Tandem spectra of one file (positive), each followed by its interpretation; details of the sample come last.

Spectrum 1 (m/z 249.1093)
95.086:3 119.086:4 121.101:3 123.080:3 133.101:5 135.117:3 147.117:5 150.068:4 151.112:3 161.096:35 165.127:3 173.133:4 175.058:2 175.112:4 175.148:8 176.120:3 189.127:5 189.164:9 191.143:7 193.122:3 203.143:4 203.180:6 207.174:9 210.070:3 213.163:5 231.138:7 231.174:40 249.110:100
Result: Ion formula probably C12H18NaO4+. This ion alone may not settle the call. Eluted at 17.9 min.

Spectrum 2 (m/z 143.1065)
55.054:18[C4H7+ (C4H8O2 lost)] 57.070:18[C4H9+ (C4H6O2 lost)] 59.049:60[C3H7O+ (C5H8O lost)] 69.070:8[C5H9+ (C3H6O2 lost)] 71.049:3 71.086:13[C5H11+ (C3H4O2 lost)] 73.065:20[C4H9O+ (C4H6O lost)] 83.086:8[C6H11+ (C2H4O2 lost)] 85.065:4 97.101:100[C7H13+ (CH2O2 lost)] 101.060:10[C5H9O2+ (C3H6 lost)] 115.054:3 115.112:6[C7H15O+ (CO lost)] 128.062:12 143.107:76[C8H15O2+ precursor]
Result: C8H15O2+; most likely C8H14O2 as [M+H]+. No structure assigned. Eluted at 17.9 min.

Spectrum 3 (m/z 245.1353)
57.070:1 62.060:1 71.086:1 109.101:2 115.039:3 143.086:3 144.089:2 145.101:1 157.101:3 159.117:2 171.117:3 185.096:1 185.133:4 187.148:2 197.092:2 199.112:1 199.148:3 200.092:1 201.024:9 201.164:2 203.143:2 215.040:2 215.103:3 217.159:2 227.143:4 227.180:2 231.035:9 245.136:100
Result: Small ions: 171.117 C13H15+, 159.117 C12H15+, 157.101 C12H13+, 145.101 C11H13+, 143.086 C11H11+, 109.101 C8H13+, 71.086 C5H11+, 62.060 C2H8NO+, 57.070 C4H9+. Formula: undetermined. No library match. Eluted at 17.9 min.

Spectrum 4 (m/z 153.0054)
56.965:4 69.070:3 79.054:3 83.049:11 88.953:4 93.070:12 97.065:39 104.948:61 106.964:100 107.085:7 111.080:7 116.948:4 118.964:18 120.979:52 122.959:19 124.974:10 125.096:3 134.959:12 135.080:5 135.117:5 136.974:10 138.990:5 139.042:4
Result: Reads as inorganic or metal-containing ion. This scan alone may not settle the call. Eluted at 17.9 min.

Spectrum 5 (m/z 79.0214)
61.011:19[C2H5S+ (H2O lost)] 62.019:4 63.998:54 79.021:100[C2H7OS+ precursor]
Result: C2H6OS, seen as [M+H]+; assigned to Dimethyl sulfoxide, C[S+](C)[O-]. Eluted at 17.9 min.
Possible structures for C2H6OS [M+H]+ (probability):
- Dimethyl sulfoxide, C[S+](C)[O-] 0.90
- other 0.10

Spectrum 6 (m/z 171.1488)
55.054:2[C4H7+ (C5H12N2O lost)] 57.070:8[C4H9+ (C5H10N2O lost)] 58.896:1 60.026:2 69.070:3[C5H9+ (C4H10N2O lost)] 72.044:14[C3H6NO+ (C6H13N lost)] 73.028:7 82.058:1 83.085:5[C6H11+ (C3H8N2O lost)] 87.044:2 89.071:42[C3H9N2O+ (C6H10 lost)] 92.065:2 107.086:2[C8H11+ (CH8N2O lost)] 109.101:2[C8H13+ (CH6N2O lost)] 110.957:4 111.080:2 115.039:2 125.096:2[C8H13O+ (CH6N2 lost)] 127.110:1 129.070:2 135.081:2 143.085:6 153.091:3 156.093:5 157.018:6 161.103:1 171.149:100[C9H19N2O+ precursor]
Result: [M+H]+ of C9H18N2O; a weak lead is 3-Cyclohexyl-1,1-dimethylurea, CN(C)C(=O)NC1CCCCC1 or something close to it. Eluted at 18.0 min.
Possible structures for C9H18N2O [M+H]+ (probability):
- 3-Cyclohexyl-1,1-dimethylurea, CN(C)C(=O)NC1CCCCC1 0.28
- other 0.72

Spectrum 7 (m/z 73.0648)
53.039:3 55.054:100[C4H7+ (H2O lost)] 73.065:59[C4H9O+ precursor]
Result: C4H9O+; most likely C4H8O as [M+H]+. No structure assigned. Eluted at 18.0 min.
Possible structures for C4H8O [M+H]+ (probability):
- Butanone, CCC(C)=O 0.47
- 2-methylpropanal, CC(C)C=O 0.11
- other 0.42

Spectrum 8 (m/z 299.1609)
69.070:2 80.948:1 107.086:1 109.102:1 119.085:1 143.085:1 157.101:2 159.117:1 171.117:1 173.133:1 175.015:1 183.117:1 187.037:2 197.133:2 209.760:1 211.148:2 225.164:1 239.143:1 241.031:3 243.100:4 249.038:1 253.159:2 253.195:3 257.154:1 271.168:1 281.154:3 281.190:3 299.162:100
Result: Losses from the precursor: C4H8 to 243.100. Small ions: 173.133 C13H17+, 171.117 C13H15+, 159.117 C12H15+, 157.101 C12H13+, 143.085 C11H11+, 119.085 C9H11+, 109.102 C8H13+, 107.086 C8H11+, 69.070 C5H9+. Formula: undetermined. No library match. Eluted at 18.0 min.

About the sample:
MS platform: Q Exactive HF
Study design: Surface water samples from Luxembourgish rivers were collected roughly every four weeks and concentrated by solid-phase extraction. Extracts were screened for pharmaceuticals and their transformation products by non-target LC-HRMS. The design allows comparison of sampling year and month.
Setting: river, Luxembourg monitoring
Method: LC-HRMS Q Exactive HF, positive mode
Extract: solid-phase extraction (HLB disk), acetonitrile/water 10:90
Material: river surface water
Data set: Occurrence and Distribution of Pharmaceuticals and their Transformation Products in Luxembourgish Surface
